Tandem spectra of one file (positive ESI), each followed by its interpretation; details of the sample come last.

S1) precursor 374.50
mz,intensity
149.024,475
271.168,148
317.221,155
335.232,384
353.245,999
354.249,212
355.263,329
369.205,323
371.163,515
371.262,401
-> Likely siloxane background ion. This scan alone may not settle the call. RT = 784 s

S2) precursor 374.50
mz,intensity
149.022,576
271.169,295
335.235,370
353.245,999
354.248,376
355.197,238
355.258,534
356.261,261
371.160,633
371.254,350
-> Likely siloxane background ion. This scan alone may not settle the call. RT = 786 s

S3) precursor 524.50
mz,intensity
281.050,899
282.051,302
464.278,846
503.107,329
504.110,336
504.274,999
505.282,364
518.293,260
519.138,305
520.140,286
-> Likely siloxane background ion. This scan alone may not settle the call. RT = 786 s

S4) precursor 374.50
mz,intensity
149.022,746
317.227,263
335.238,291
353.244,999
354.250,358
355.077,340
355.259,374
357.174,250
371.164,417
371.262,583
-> Likely siloxane background ion. This scan alone may not settle the call. RT = 783 s

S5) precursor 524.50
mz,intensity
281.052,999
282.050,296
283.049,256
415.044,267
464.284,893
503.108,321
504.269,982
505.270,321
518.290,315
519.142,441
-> Likely siloxane background ion. This scan alone may not settle the call. RT = 784 s

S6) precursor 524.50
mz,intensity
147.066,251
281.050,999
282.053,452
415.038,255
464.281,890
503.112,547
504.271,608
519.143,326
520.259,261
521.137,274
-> Likely siloxane background ion. This scan alone may not settle the call. RT = 785 s

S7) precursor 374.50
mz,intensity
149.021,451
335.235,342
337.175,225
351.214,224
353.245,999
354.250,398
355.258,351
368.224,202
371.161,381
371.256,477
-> Likely siloxane background ion. This scan alone may not settle the call. RT = 785 s

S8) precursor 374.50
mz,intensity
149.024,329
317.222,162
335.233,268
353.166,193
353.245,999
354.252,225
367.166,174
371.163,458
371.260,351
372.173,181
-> Likely siloxane background ion. This scan alone may not settle the call. RT = 785 s

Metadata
Organism or sample type: Homo sapiens
Instrument: TripleTOF 5600+
Method: SWATH positive mode
Material: serum
Clinical group: NASH without carcinoma
Data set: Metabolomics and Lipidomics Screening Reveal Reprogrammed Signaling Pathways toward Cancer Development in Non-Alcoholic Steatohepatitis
